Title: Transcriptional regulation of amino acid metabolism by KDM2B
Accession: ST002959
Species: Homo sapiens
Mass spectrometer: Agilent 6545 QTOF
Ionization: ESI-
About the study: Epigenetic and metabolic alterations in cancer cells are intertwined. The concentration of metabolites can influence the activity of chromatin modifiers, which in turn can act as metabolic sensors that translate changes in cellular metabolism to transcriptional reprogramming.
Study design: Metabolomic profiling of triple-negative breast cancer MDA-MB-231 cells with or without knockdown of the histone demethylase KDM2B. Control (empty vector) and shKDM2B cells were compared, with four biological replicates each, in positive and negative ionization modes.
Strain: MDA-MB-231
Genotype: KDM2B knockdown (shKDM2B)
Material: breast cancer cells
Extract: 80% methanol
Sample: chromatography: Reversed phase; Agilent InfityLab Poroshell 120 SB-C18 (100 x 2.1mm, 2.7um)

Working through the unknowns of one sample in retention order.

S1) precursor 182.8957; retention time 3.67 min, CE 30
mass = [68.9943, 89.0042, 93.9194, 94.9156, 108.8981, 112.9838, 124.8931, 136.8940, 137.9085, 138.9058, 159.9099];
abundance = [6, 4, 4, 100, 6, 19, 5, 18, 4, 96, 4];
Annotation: Reads as inorganic or metal-containing ion. Confidence 0.80.

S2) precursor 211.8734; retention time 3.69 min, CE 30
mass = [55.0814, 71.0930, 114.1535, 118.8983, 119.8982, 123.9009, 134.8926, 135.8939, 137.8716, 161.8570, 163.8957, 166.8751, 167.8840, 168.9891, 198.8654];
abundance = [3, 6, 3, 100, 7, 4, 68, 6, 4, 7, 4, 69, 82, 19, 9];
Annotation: Reads as inorganic or metal-containing ion. Confidence 0.80.

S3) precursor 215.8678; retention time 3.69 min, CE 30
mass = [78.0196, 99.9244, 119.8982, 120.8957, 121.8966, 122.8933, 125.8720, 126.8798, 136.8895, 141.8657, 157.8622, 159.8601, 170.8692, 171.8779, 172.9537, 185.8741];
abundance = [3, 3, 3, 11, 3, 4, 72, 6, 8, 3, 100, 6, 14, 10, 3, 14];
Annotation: Reads as inorganic or metal-containing ion. Confidence 0.80.

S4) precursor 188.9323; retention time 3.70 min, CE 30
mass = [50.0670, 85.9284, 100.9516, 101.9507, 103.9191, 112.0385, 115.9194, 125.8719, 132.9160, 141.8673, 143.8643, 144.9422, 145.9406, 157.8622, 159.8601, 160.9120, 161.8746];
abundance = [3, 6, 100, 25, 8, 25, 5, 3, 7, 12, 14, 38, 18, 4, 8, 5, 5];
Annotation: Reads as inorganic or metal-containing ion. Confidence 0.80.

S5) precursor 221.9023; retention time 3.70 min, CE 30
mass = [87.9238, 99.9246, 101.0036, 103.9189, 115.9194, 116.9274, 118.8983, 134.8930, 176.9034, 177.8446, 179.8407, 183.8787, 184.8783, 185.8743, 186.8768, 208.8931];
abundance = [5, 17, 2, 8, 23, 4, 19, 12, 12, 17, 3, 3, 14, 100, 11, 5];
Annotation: Reads as inorganic or metal-containing ion. Confidence 0.80.

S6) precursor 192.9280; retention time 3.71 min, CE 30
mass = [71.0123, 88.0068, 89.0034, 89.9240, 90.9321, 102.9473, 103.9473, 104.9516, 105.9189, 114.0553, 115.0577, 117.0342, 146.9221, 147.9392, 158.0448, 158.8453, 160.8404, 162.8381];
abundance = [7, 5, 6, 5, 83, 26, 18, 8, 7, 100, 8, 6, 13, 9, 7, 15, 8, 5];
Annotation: Reads as inorganic or metal-containing ion. Confidence 0.80.

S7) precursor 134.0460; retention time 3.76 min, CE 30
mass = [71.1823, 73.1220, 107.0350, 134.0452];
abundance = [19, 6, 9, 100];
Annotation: Ion formula probably C4H8NO4-. A better scan would help confirm this.

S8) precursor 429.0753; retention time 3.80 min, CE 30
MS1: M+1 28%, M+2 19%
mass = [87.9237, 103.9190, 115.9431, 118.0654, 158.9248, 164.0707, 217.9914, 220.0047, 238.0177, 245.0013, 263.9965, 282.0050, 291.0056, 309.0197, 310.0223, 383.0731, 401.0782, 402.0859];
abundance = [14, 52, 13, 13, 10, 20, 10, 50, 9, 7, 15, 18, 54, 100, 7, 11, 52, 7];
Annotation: Neutral losses: CO to 401.0782.

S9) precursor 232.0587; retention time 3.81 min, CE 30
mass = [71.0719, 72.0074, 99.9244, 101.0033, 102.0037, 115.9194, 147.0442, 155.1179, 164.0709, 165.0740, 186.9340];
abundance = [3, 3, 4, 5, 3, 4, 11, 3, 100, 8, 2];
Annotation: Tentatively Phenylalanine, NC(Cc1ccccc1)C(=O)O (C9H11NO2, [M-H+HCOONa]-). This ion alone may not settle the call. Confidence 0.69.
Peaks:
- m/z 147.0442 C9H7O2- loss of CH4NNaO2
- m/z 164.0709 C9H10NO2- loss of CHNaO2

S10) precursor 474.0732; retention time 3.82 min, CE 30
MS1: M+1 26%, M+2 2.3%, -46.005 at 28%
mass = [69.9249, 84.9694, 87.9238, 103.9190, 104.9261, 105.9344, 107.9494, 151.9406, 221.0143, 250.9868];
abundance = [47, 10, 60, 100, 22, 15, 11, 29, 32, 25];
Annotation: Reads as inorganic or metal-containing ion. Confidence 0.80.

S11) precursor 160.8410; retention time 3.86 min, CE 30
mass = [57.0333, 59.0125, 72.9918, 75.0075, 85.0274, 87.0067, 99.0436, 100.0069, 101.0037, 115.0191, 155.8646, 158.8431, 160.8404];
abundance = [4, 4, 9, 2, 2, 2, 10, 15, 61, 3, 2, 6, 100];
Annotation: Not annotated.

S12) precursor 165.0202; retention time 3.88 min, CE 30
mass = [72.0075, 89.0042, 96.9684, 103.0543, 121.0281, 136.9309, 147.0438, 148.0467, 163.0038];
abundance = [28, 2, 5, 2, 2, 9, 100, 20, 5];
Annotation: C8H5O4-; most likely C8H6O4 as [M-H]-. No structure assigned. Much of the strong signal is not assigned to this ion.

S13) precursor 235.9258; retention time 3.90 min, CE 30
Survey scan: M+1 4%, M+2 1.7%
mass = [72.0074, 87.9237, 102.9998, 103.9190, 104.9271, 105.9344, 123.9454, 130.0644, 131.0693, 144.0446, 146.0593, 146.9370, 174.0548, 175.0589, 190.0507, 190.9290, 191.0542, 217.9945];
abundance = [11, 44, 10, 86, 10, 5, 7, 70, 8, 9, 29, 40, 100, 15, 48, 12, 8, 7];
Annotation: Reads as inorganic or metal-containing ion. A better scan would help confirm this. Confidence 0.78.

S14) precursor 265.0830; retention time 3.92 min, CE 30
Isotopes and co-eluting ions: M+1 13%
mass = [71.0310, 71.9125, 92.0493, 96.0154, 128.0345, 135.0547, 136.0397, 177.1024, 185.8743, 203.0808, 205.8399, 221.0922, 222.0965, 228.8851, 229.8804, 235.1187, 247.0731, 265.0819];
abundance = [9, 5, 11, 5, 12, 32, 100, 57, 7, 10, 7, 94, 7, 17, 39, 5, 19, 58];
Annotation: Likely Aminobenzoyl-glutamate, Nc1ccc(C(=O)NC(CCC(=O)O)C(=O)O)cc1 (C12H14N2O5, [M-H]-). Likely class: Carboxylic acids and derivatives. Confidence 0.89.
Peaks:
- m/z 92.0493 C6H6N- from *c1ccc(N)cc1
- m/z 128.0345 C5H6NO3-
- m/z 135.0547 C7H7N2O- from *NC(=O)c1ccc(N)cc1
- m/z 136.0397 C7H6NO2-
- m/z 177.1024 C10H13N2O- loss of C2O4
- m/z 203.0808 C11H11N2O2- loss of CH2O3
- m/z 221.0922 C11H13N2O3- loss of CO2
- m/z 265.0819 C12H13N2O5- precursor
Structure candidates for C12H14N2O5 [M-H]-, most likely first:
- Aminobenzoyl-glutamate, Nc1ccc(C(=O)NC(CCC(=O)O)C(=O)O)cc1: 89%
- 2-[(3-aminobenzoyl)amino]pentanedioic acid, Nc1cccc(C(=O)NC(CCC(=O)O)C(=O)O)c1: 5%
- something else: 6%

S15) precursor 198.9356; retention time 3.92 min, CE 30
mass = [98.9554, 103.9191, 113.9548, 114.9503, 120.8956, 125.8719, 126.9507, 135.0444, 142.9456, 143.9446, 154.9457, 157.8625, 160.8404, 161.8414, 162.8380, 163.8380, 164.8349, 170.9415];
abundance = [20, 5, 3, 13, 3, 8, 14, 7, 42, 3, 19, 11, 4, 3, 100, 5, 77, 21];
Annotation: Reads as inorganic or metal-containing ion. Confidence 0.80.
